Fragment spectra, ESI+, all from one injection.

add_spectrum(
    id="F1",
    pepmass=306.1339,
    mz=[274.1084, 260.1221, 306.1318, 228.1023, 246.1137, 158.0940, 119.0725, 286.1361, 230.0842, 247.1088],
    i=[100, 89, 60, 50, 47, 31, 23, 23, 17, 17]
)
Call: Best ion formula, uncertain: C16H20NO5+. It comes off at 264 s.
Peaks: 228.1023: C14H14NO2+ loss of C2H6O3; 246.1137: C14H16NO3+ loss of C2H4O2; 274.1084: C15H16NO4+ loss of CH4O; 306.1318: C16H20NO5+ (precursor)

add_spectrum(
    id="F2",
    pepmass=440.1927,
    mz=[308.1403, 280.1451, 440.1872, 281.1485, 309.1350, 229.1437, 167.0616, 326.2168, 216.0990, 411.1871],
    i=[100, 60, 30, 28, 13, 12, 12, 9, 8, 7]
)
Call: Ion C22H26N5O5+, likely [M+H]+ of C22H25N5O5; structure open. A better scan would help confirm this. It comes off at 267 s.
Possible structures for C22H25N5O5 [M+H]+ (probability): CC(C)CC(NC(=O)c1cc2c(cn1)[nH]c1ccccc12)C(=O)NC(CC(N)=O)C(=O)O (in silico), p=13%; something else, p=87%
Peaks: 167.0616: C11H7N2+; 280.1451: C17H18N3O+; 308.1403: C18H18N3O2+; 309.1350: C17H17N4O2+; 440.1872: C22H26N5O5+ (precursor)

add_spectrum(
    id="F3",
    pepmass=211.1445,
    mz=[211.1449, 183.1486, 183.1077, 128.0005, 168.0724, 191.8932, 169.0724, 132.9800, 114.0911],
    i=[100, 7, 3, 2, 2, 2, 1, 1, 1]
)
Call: [M+H]+ of C11H18N2O2; a weak lead is Cyclo(proline-leucine), CC(C)CC1NC(=O)C2CCCN2C1=O or something close to it. It comes off at 269 s.

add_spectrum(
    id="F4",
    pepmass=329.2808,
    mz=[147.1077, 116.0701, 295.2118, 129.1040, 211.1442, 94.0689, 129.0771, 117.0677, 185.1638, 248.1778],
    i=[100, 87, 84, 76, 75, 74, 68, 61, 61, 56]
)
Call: Best ion formula, uncertain: C18H37N2O3+. A better scan would help confirm this. It comes off at 270 s.

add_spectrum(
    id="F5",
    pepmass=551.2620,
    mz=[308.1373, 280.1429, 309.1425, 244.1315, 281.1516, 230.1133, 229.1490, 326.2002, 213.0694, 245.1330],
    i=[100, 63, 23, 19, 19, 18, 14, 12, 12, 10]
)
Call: Ion C28H35N6O6+, likely [M+H]+ of C28H34N6O6; structure open. Likely class: Carboxylic acids and derivatives. It comes off at 271 s.
Peaks: 213.0694: C17H9+; 230.1133: C9H16N3O4+

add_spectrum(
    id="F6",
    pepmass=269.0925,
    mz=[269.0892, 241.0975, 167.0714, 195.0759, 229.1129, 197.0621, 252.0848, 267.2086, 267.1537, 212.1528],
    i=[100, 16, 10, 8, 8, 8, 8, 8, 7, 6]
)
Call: Best ion formula, uncertain: C15H13N2O3+. A better scan would help confirm this. It comes off at 271 s.

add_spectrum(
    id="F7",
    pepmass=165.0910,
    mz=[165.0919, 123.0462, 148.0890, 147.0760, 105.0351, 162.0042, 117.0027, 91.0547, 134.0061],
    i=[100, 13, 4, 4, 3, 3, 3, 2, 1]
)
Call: Ion C10H13O2+, likely [M+H]+ of C10H12O2; structure open. It comes off at 272 s.

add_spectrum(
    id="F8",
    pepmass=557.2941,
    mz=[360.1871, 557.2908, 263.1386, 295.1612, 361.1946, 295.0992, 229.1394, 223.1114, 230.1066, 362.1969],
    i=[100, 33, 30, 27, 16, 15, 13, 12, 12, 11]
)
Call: Ion C29H41N4O7+, likely [M+H]+ of C29H40N4O7; structure open. A better scan would help confirm this. It comes off at 273 s.
Peaks: 223.1114: C16H15O+; 263.1386: C14H19N2O3+; 295.1612: C10H23N4O6+; 362.1969: C20H28NO5+; 557.2908: C29H41N4O7+ (precursor)

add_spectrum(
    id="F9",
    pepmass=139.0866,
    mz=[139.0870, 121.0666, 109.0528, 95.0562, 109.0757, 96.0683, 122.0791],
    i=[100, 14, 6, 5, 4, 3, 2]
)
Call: Composition C7H11N2O+; not identified further. A better scan would help confirm this. It comes off at 278 s.

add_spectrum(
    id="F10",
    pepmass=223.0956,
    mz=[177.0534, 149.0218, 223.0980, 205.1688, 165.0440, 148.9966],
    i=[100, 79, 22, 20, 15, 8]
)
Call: [M+H]+ of C12H14O4; a weak lead is Diethyl phthalate, CCOC(=O)c1ccccc1C(=O)OCC or something close to it. It comes off at 281 s.
Possible structures for C12H14O4 [M+H]+ (probability): Diethyl phthalate, CCOC(=O)c1ccccc1C(=O)OCC, p=43%; something else, p=57%
Peaks: 149.0218: C8H5O3+ loss of C4H10O; 177.0534: C10H9O3+ loss of C2H6O; 223.0980: C12H15O4+ (precursor)

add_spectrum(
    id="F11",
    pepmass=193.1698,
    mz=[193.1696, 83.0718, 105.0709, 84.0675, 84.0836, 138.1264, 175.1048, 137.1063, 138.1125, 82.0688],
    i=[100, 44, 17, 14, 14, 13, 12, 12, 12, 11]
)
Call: Best ion formula, uncertain: C12H21N2+. It comes off at 283 s.
Possible structures for C12H20N2 [M+H]+ (probability): C=C=CCNCCCCNCC=C=C, p=12%; 3,4,4-tris(ethenyl)hex-5-ene-2,3-diamine, C=CC(C=C)(C=C)C(N)(C=C)C(C)N, p=4%; something else, p=84%
Peaks: 105.0709: C8H9+ loss of C4H12N2; 137.1063: C8H13N2+ loss of C4H8; 138.1264: C9H16N+ loss of C3H5N; 193.1696: C12H21N2+ (precursor)

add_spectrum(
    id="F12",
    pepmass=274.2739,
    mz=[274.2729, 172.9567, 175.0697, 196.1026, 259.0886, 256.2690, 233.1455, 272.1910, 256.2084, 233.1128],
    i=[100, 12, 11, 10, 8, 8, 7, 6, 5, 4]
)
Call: Composition C16H36NO2+; not identified further. A better scan would help confirm this. It comes off at 284 s.

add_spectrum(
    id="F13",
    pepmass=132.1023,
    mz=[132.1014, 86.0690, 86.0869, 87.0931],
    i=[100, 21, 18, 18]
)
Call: Best ion formula, uncertain: C6H14NO2+. It comes off at 286 s.

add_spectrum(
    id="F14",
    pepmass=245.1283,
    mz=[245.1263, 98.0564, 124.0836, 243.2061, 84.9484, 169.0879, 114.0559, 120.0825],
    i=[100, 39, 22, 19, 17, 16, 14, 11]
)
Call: Best ion formula, uncertain: C14H17N2O2+. A better scan would help confirm this. It comes off at 287 s.

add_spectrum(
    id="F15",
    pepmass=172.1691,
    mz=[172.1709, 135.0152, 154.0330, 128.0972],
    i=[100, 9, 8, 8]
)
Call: Best ion formula, uncertain: C10H22NO+. It comes off at 287 s.

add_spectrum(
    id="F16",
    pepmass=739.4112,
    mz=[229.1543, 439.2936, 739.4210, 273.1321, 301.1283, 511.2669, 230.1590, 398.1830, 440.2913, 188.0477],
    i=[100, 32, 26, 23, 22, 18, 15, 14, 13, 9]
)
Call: Ion C37H55N8O8+, likely [M+H]+ of C37H54N8O8; structure open. It comes off at 288 s.

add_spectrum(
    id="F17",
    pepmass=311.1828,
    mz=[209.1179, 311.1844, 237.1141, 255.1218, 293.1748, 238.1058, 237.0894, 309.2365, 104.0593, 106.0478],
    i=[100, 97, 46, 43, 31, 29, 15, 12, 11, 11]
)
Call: Best ion formula, uncertain: C17H27O5+. A better scan would help confirm this. It comes off at 292 s.
Peaks: 209.1179: C12H17O3+; 237.1141: C13H17O4+ loss of C4H10O; 255.1218: C13H19O5+ loss of C4H8; 293.1748: C17H25O4+ loss of H2O; 311.1844: C17H27O5+ (precursor)

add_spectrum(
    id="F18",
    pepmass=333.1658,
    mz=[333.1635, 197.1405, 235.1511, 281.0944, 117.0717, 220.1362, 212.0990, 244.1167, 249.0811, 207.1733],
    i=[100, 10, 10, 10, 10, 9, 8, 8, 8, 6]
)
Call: Best ion formula, uncertain: C17H26NaO5+. This ion alone may not settle the call. It comes off at 292 s.

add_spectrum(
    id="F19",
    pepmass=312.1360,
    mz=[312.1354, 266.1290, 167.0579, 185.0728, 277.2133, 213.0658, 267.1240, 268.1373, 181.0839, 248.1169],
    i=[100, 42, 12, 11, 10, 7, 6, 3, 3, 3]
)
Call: Ion C17H18N3O3+, likely [M+H]+ of C17H17N3O3; structure open. A better scan would help confirm this. It comes off at 296 s.
Possible structures for C17H17N3O3 [M+H]+ (probability): CC(C)C(NC(=O)c1nccc2c1[nH]c1ccccc12)C(=O)O (in silico), p=7%; CC(C)C(NC(=O)c1cc2c(cn1)[nH]c1ccccc12)C(=O)O, p=4%; something else, p=89%
Peaks: 185.0728: C11H9N2O+; 213.0658: C12H9N2O2+ loss of C5H9NO; 248.1169: C16H14N3+ loss of CH2O2 + H2O; 266.1290: C16H16N3O+ loss of CH2O2; 312.1354: C17H18N3O3+ (precursor)

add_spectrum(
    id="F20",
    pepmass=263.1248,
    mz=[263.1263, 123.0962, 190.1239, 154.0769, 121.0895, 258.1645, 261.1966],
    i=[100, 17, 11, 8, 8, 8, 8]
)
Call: Composition C13H20NaO4+; not identified further. This ion alone may not settle the call. It comes off at 298 s.

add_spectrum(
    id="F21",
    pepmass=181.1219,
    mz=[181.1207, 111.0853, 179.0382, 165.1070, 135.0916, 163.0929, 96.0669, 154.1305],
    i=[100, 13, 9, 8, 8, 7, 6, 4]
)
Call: Best ion formula, uncertain: C11H17O2+. A better scan would help confirm this. It comes off at 298 s.

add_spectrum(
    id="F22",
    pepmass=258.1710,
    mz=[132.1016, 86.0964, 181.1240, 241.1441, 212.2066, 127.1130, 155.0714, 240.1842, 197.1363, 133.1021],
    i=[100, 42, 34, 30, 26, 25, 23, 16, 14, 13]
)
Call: Best ion formula, uncertain: C13H24NO4+. Likely class: Carboxylic acids and derivatives. It comes off at 298 s.
Peaks: 86.0964: C5H12N+; 127.1130: C8H15O+; 132.1016: C6H14NO2+; 155.0714: C8H11O3+; 181.1240: C11H17O2+ loss of C2H7NO2; 241.1441: C13H21O4+ loss of NH3

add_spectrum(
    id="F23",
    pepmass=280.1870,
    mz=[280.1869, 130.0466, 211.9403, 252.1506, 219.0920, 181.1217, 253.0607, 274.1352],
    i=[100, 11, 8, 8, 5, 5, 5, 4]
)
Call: Composition C14H27NNaO3+; not identified further. This ion alone may not settle the call. It comes off at 299 s.

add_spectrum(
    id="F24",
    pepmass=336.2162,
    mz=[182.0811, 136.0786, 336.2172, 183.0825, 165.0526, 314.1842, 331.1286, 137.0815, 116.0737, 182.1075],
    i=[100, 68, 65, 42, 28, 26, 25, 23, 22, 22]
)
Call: [M+H]+ of C19H29NO4; best candidate, uncertain: C10:0 N-Acyl Tyrosine, CCCCCCCCCC(=O)NC(Cc1ccc(O)cc1)C(=O)O. It comes off at 299 s.

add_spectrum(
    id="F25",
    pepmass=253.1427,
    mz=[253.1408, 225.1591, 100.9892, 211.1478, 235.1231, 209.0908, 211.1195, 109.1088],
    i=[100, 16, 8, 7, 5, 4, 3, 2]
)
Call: Composition C14H21O4+; not identified further. A better scan would help confirm this. It comes off at 301 s.

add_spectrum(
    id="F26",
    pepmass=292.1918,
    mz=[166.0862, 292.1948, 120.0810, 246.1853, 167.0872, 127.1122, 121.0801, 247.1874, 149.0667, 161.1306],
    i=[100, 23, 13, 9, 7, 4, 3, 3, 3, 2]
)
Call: [M+H]+ of C17H25NO3; best candidate, uncertain: Phe-C8:0, CCCCCCCC(=O)NC(Cc1ccccc1)C(=O)O. Likely class: Carboxylic acids and derivatives. It comes off at 303 s.
Possible structures for C17H25NO3 [M+H]+ (probability): Phe-C8:0, CCCCCCCC(=O)NC(Cc1ccccc1)C(=O)O, p=53%; something else, p=47%
Peaks: 120.0810: C8H10N+; 166.0862: C9H12NO2+; 246.1853: C16H24NO+ loss of CH2O2

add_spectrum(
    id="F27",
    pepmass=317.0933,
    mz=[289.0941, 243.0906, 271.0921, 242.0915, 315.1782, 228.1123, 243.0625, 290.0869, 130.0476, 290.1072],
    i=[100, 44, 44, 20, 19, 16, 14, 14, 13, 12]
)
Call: Composition C19H13N2O3+; not identified further. A better scan would help confirm this. It comes off at 303 s.

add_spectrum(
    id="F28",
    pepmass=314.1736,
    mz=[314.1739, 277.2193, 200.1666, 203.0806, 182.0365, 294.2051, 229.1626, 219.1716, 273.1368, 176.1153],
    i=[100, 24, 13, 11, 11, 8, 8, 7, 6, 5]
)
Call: Composition C17H25NNaO3+; not identified further. This ion alone may not settle the call. It comes off at 303 s.

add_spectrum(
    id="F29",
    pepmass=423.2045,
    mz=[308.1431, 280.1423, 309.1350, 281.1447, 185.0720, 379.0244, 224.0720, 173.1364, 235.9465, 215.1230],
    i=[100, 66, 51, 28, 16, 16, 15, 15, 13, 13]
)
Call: Ion C23H27N4O4+, likely [M+H]+ of C23H26N4O4; structure open. Likely class: Carboxylic acids and derivatives. A better scan would help confirm this. It comes off at 308 s.
Possible structures for C23H26N4O4 [M+H]+ (probability): CCC(C)C(NC(=O)c1cc2c(cn1)[nH]c1ccccc12)C(=O)N1CCCC1C(=O)O, p=15%; CC(C)CC(NC(=O)c1cc2c(cn1)[nH]c1ccccc12)C(=O)N1CCCC1C(=O)O, p=12%; something else, p=73%
Peaks: 185.0720: C11H9N2O+; 224.0720: C14H10NO2+; 280.1423: C17H18N3O+

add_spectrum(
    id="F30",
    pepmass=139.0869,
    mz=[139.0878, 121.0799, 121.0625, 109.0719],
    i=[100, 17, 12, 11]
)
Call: Best ion formula, uncertain: C7H11N2O+. A better scan would help confirm this. It comes off at 313 s.

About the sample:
Species: Staphylococcus saprophyticus
MS platform: maXis
Run details: extract: methanol; medium: Tryptic Soy Broth; material: bacterial culture supernatant extract; setting: healthy human skin isolate
Title: Staphylococcus healthy skin isolates
